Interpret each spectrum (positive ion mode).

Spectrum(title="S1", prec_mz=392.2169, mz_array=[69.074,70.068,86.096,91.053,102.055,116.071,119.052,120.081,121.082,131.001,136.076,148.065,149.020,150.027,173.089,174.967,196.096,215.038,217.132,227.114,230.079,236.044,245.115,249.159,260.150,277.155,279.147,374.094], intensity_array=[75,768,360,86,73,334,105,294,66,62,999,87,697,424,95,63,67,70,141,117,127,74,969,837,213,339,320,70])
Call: C20H30N3O5+; most likely C20H29N3O5 as [M+H]+. No structure assigned. (p = 0.76). tR 294 s.
Possible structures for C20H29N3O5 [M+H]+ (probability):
  18% Tyr-Ile-Pro, CCC(C)C(NC(=O)C(N)Cc1ccc(O)cc1)C(=O)N1CCCC1C(=O)O
  13% Tyr-Leu-Pro, CC(C)CC(NC(=O)C(N)Cc1ccc(O)cc1)C(=O)N1CCCC1C(=O)O
  13% Leu-Tyr-Pro, CC(C)CC(N)C(=O)NC(Cc1ccc(O)cc1)C(=O)N1CCCC1C(=O)O
  9% Ile-Tyr-Pro, CCC(C)C(N)C(=O)NC(Cc1ccc(O)cc1)C(=O)N1CCCC1C(=O)O
  47% something else

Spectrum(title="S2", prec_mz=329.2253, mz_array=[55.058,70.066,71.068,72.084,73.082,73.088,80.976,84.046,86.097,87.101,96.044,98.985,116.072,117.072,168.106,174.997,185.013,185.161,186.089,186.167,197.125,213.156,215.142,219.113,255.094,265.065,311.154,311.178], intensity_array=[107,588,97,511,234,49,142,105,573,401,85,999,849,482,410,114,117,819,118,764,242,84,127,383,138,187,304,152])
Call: Small ions: 116.072 C5H10NO2+, 86.097 C5H12N+, 70.066 C4H8N+. Often a marker: 86.097 (leucine or isoleucine immonium), 70.066 (proline immonium); isomers are possible. tR 295 s.

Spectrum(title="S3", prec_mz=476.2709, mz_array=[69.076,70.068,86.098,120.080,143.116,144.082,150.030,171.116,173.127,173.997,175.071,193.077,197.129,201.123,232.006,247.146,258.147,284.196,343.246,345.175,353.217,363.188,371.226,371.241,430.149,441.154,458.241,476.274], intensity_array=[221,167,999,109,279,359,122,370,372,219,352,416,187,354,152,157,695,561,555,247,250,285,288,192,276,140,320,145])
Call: Tentative composition C20H38N5O8+. (p = 0.78). tR 294 s.
Possible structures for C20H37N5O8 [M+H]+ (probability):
  14% CCC(C)C(N)C(=O)NC(CC(C)C)C(=O)NCC(=O)NC(CO)C(=O)NC(CO)C(=O)O
  5% CCC(C)C(NC(=O)CNC(=O)C(N)CC(C)C)C(=O)NC(CO)C(=O)NC(CO)C(=O)O (in silico)
  4% CCC(C)C(N)C(=O)NCC(=O)NC(CC(C)C)C(=O)NC(CO)C(=O)NC(CO)C(=O)O (in silico)
  77% something else

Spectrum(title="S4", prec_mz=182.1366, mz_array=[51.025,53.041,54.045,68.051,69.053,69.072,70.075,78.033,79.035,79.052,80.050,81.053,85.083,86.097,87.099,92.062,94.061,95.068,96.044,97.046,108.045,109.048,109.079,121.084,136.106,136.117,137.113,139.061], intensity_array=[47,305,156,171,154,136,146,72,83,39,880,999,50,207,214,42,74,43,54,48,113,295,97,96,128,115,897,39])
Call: Ion formula C10H17N2O+; adduct and structure open. What was isolated is the M+1 isotope of that ion. tR 290 s.

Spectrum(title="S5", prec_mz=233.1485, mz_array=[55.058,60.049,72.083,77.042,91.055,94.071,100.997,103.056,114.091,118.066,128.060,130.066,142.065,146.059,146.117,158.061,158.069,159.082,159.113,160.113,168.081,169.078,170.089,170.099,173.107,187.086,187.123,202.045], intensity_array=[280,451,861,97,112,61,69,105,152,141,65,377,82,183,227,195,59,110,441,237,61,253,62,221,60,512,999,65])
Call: No annotation. tR 289 s.

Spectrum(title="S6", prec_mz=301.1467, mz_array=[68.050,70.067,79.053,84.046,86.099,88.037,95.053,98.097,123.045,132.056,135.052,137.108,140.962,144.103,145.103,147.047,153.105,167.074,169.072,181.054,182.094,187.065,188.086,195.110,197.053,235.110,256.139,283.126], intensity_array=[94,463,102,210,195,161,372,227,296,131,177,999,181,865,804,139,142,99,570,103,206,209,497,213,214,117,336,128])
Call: Small ions: 137.108 C8H13N2+, 98.097 C6H12N+, 68.050 C4H6N+. tR 295 s.

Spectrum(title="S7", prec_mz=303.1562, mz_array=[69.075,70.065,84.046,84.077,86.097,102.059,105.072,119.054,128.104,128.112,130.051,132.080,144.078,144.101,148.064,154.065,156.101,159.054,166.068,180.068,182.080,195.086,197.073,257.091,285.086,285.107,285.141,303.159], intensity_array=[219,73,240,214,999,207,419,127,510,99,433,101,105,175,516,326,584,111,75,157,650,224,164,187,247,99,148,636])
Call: Small ions: 130.051 C5H8NO3+, 86.097 C5H12N+, 84.046 C4H6NO+. Often a marker: 86.097 (leucine or isoleucine immonium), 84.046 (glutamate or glutamine fragment); isomers are possible. tR 292 s.

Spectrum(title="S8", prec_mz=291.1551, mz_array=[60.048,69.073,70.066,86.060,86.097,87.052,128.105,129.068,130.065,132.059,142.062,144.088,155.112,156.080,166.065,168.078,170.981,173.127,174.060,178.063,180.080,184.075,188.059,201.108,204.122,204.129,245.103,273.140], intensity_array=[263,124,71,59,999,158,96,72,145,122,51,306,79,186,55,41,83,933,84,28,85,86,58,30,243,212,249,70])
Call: Small ions: 86.097 C5H12N+, 86.060 C4H8NO+, 70.066 C4H8N+. tR 294 s.

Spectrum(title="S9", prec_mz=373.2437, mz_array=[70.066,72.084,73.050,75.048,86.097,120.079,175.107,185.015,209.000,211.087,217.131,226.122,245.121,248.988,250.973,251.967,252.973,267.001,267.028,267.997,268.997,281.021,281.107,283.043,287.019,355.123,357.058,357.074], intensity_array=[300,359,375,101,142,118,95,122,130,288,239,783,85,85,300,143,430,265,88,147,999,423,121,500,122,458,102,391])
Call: Small ions: 86.097 C5H12N+, 70.066 C4H8N+. Often a marker: 70.066 (proline immonium); isomers are possible. tR 294 s.

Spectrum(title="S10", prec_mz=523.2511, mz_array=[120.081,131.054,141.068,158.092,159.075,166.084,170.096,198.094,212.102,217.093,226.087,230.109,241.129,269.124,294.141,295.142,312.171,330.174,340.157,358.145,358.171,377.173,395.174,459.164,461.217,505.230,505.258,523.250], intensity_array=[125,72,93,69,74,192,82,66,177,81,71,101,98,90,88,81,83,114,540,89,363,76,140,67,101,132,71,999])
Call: Small ions: 120.081 C8H10N+. Often a marker: 120.081 (phenylalanine immonium); isomers are possible. tR 295 s.

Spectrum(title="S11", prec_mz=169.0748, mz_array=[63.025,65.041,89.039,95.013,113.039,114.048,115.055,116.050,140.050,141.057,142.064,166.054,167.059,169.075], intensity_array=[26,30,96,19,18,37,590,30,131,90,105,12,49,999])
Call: Losses from the precursor: HCN to 142.064. Small ions: 116.050 C8H6N+, 115.055 C9H7+, 89.039 C7H5+. Formula candidates: C11H9N2+ 0.62. Top candidate: [M+H]+ of C11H8N2. tR 291 s.

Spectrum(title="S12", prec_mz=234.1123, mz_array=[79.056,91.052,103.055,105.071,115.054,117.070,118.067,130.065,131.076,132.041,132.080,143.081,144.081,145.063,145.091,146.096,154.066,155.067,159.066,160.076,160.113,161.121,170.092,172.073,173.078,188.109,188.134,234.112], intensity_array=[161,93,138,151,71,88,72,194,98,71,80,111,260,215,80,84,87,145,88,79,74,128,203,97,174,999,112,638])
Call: Small ions: 144.081 C10H10N+, 130.065 C9H8N+, 103.055 C8H7+. Often a marker: 130.065 (indole methylene); isomers are possible. tR 297 s.

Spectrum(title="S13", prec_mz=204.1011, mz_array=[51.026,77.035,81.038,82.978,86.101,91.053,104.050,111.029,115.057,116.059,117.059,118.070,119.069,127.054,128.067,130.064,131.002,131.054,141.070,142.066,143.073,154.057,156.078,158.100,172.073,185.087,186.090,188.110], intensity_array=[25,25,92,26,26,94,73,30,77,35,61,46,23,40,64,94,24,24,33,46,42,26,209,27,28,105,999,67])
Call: Tentative composition C12H14NO2+. The call may need more than this one scan. tR 290 s.

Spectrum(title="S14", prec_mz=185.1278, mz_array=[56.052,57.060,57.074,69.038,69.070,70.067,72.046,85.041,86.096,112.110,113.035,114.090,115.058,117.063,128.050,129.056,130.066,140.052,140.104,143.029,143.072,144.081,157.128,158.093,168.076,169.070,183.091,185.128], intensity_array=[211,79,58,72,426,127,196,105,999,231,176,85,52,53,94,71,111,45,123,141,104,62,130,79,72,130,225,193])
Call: C9H17N2O2+; most likely C9H16N2O2 as [M+H]+. No structure assigned. (p = 0.77). tR 294 s.

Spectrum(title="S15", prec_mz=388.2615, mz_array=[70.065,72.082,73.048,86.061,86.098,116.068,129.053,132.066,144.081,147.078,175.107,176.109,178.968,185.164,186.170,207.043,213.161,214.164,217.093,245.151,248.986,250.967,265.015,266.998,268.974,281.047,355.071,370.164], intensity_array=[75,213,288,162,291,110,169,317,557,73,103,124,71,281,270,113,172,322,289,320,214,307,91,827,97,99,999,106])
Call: Small ions: 144.081 C10H10N+, 132.066 C5H10NO3+, 86.098 C5H12N+. Often a marker: 86.098 (leucine or isoleucine immonium); isomers are possible. tR 292 s.

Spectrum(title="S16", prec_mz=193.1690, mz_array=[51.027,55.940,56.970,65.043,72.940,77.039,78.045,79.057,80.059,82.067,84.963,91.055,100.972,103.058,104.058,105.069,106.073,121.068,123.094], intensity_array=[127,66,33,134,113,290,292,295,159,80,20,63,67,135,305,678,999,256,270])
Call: Small ions: 91.055 C7H7+, 77.039 C6H5+. tR 290 s.

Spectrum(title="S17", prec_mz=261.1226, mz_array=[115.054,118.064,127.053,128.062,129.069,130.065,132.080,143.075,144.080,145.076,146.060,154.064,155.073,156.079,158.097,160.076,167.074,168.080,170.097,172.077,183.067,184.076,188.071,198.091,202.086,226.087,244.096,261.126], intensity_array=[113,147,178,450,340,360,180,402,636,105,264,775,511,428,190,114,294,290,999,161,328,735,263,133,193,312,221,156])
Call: Losses from the precursor: NH3 to 244.096, H2O + NH3 to 226.087, C5H7NO3 to 132.080. Small ions: 170.097 C12H12N+, 158.097 C11H12N+, 115.054 C9H7+. tR 291 s.

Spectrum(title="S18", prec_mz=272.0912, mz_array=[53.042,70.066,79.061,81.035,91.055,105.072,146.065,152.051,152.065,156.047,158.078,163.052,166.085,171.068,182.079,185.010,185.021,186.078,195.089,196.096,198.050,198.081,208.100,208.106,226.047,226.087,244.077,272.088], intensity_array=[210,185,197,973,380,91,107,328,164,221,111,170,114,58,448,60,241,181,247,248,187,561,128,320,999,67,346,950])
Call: Small ions: 91.055 C7H7+, 81.035 C5H5O+, 70.066 C4H8N+. Often a marker: 91.055 (benzyl or tropylium), 70.066 (proline immonium); isomers are possible. tR 294 s.

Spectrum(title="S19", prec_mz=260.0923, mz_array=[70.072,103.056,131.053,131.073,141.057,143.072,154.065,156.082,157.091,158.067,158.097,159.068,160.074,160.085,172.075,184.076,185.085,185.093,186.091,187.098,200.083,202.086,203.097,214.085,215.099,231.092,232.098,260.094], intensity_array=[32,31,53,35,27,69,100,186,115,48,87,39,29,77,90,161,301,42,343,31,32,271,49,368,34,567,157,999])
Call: C14H14NO4+; most likely C14H13NO4 as [M+H]+. No structure assigned. tR 294 s.

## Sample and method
Source given for the study: vinegar
MS platform: Agilent 5977B,  TripleTOF5600
Material: commercial vinegar
Dataset: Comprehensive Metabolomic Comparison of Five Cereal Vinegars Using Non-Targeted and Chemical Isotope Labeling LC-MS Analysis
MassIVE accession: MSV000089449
